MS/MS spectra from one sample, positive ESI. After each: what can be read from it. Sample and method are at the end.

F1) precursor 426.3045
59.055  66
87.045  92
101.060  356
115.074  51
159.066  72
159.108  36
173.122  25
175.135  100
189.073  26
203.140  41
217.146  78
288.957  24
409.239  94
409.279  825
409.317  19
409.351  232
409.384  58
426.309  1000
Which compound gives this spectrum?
Neutral losses: NH3 to 409.279. Low-mass fragments fit 87.045 C4H7O2+. Tentative formulas, best first: C24H44NO3S+ 0.10. RT = 6.6 min

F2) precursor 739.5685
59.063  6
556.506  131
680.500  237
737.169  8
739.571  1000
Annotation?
Likely the lipid SM 35:1;O2 (C40H81N2O6P, [M+Na]+). Estimated probability 0.78. RT = 6.5 min.
Fragment ions: 680.500 = C37H72NNaO6P+ | 739.571 = precursor

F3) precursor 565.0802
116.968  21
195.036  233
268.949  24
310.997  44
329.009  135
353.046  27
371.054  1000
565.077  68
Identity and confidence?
Tentative formulas, best first: C27H22N2O8PS+ 0.11. RT = 6.5 min

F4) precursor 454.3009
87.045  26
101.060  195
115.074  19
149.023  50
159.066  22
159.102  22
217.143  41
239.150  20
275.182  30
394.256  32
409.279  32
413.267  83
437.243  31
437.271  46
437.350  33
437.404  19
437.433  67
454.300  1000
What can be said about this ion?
Neutral losses: CH3NO to 409.279. Low-mass fragments fit 87.045 C4H7O2+. RT = 7.8 min

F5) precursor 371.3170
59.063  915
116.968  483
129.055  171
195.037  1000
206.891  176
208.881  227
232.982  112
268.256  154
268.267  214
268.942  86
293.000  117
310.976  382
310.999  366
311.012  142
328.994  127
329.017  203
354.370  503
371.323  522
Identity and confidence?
Tentative composition C22H43O4+. This spectrum alone may not be enough to confirm it. Some main peaks are unassigned, so the spectrum may be mixed. RT = 7.9 min

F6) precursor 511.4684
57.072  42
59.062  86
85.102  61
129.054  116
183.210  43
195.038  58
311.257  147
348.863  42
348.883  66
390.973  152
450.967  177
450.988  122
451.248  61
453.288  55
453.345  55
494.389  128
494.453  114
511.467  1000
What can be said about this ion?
Tentative composition C32H63O4+. Another ion of the same compound would help confirm this. RT = 7.4 min

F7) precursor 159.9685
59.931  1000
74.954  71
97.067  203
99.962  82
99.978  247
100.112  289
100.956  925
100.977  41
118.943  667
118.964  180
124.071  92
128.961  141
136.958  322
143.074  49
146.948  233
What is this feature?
Likely inorganic or metal-containing ion. Estimated probability 0.80. RT = 6.9 min

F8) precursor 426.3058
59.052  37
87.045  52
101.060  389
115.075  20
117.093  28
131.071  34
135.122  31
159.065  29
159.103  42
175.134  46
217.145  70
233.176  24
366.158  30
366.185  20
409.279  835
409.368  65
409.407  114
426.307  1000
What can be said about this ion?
Tentative composition C20H44NO8+. Estimated probability 0.57. RT = 5.8 min.
Candidates for C20H40O8 [M+NH4]+, with the chance of each: CC(=O)OCC(C)OCC(C)OCC(C)OCC(C)OCC(C)OCC(C)O (in silico): 11% | other: 89%
Fragment ions: 87.045 = C4H7O2+ | 101.060 = C5H9O2+ | 131.071 = C6H11O3+ | 409.279 = C20H41O8+ | 426.307 = precursor

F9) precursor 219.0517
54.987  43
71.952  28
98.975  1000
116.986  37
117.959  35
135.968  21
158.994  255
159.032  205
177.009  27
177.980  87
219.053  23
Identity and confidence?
Likely metal adduct ion. Estimated probability 0.60. RT = 1.0 min

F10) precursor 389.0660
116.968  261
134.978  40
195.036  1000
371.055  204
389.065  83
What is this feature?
The ion at 195.036 would be the monomer if this is a proton-bound dimer. Neutral losses: H2O to 371.055. Tentative formulas, best first: C13H18N4O6PS+ 0.36. RT = 9.6 min

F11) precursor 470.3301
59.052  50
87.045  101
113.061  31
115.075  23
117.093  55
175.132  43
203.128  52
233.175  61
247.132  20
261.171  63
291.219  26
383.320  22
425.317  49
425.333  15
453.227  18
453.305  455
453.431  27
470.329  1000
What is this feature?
Neutral losses: NH3 to 453.305. Low-mass fragments fit 87.045 C4H7O2+. RT = 7.9 min

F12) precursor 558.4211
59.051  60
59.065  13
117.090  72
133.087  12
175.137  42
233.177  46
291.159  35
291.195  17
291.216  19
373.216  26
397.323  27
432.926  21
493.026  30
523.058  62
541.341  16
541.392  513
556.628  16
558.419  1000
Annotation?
Tentative composition C27H60NO10+. This spectrum alone may not be enough to confirm it. Estimated probability 0.61. RT = 6.6 min.
Candidates for C27H56O10 [M+NH4]+, with the chance of each: PPG (9), CC(O)COC(C)COC(C)COC(C)COC(C)COC(C)COC(C)COC(C)COC(C)CO: 10% | other: 90%
Fragment ions: 117.090 = C6H13O2+ | 291.159 = C17H23O4+ | 541.392 = C27H57O10+ | 558.419 = precursor

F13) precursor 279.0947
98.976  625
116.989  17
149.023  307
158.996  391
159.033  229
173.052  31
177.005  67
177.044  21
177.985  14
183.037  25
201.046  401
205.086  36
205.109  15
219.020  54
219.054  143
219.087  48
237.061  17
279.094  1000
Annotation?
The ion is C18H16OP+. Some main peaks are unassigned, so the spectrum may be mixed. RT = 6.6 min

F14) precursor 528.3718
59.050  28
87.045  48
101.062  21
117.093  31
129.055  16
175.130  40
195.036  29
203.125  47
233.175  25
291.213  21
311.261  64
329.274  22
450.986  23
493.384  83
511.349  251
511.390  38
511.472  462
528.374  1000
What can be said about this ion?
Tentative composition C25H54NO10+. This spectrum alone may not be enough to confirm it. RT = 8.1 min

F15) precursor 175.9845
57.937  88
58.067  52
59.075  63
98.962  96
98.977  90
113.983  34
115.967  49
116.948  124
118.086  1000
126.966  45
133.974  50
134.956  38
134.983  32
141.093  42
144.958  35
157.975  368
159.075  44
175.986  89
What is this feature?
Likely inorganic or metal-containing ion. Estimated probability 0.80. RT = 2.6 min

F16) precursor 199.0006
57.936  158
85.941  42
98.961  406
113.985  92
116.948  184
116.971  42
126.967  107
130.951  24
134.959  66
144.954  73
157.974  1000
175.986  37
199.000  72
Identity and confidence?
Likely inorganic or metal-containing ion. Estimated probability 0.80. RT = 1.0 min

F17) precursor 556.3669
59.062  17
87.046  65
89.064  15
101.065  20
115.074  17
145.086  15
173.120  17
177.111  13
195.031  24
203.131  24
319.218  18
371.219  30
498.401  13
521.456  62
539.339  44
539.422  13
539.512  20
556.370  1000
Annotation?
Neutral losses: NH3 to 539.339. RT = 7.6 min

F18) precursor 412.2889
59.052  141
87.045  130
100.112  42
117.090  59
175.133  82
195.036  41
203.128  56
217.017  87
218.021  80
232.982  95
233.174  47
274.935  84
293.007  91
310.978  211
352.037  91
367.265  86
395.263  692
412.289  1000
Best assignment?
Neutral losses: NH3 to 395.263, CH3NO to 367.265. Low-mass fragments fit 100.112 C6H14N+, 87.045 C4H7O2+. RT = 7.1 min

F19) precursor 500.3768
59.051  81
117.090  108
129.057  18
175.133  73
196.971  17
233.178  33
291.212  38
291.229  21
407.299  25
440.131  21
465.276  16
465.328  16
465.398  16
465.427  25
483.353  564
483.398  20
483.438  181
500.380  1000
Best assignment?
[M+NH4]+ of C24H50O9; a weak lead is PPG (8), CC(O)COC(C)COC(C)COC(C)COC(C)COC(C)COC(C)COC(C)CO or something close to it. Class: Organooxygen compounds. Estimated probability 0.64. RT = 6.6 min.
Candidates for C24H50O9 [M+NH4]+, with the chance of each: PPG (8), CC(O)COC(C)COC(C)COC(C)COC(C)COC(C)COC(C)COC(C)CO: 9% | CC(O)COC(C)COC(C)COC(C)COCC(C)OCC(C)OCC(C)OCC(C)O: 7% | OCCCOCCCOCCCOCCCOCCCOCCCOCCCOCCCO: 6% | other: 78%
Fragment ions: 117.090 = C6H13O2+ | 175.133 = C9H19O3+ | 407.299 = C21H43O7+ | 483.353 = C24H51O9+ | 500.380 = precursor

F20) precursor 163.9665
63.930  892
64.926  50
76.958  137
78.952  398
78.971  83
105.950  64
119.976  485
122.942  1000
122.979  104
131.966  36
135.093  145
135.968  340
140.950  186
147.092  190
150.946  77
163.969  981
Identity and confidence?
Likely inorganic or metal-containing ion. Estimated probability 0.80. RT = 7.9 min

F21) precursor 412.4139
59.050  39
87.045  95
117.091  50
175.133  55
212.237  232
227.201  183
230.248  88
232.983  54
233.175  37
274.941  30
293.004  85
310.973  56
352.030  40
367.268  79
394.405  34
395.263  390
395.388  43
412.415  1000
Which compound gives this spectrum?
Tentative composition C26H54NO2+. RT = 5.9 min

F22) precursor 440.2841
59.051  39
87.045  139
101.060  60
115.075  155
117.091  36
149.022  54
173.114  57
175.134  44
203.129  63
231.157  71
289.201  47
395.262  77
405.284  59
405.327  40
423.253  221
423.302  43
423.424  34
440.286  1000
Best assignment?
Neutral losses: CH3NO to 395.262. Low-mass fragments fit 87.045 C4H7O2+. Tentative formulas, best first: C24H42NO4S+ 0.09. RT = 1.5 min

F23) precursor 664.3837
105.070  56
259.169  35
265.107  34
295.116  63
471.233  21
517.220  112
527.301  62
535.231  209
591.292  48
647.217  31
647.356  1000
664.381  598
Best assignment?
Neutral losses: NH3 to 647.356. Low-mass fragments fit 105.070 C8H9+. Tentative formulas, best first: C40H52F2NO5+ 0.10. RT = 2.2 min

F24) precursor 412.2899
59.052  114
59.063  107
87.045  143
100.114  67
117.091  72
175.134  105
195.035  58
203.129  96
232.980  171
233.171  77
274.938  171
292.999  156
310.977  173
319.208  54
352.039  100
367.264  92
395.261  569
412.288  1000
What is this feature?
Neutral losses: NH3 to 395.261. Low-mass fragments fit 87.045 C4H7O2+. RT = 2.6 min

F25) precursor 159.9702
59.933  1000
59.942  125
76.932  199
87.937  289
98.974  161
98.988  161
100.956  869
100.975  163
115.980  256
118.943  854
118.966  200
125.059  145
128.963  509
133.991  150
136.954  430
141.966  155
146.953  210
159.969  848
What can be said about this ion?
Likely inorganic or metal-containing ion. Estimated probability 0.80. RT = 9.6 min

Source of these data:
Species: Homo sapiens
Study design: Serum from breast cancer patients was profiled by untargeted metabolomics and lipidomics before and after 3 months of aromatase inhibitor therapy. Half of the patients stopped treatment within 6 months because of arthralgia; the other half stayed on therapy for at least 24 months without significant arthralgia. The aim is to find the effects of therapy and profile changes linked to symptoms.
Method: positive mode
Material: lipid standards
Run type: standard
Study: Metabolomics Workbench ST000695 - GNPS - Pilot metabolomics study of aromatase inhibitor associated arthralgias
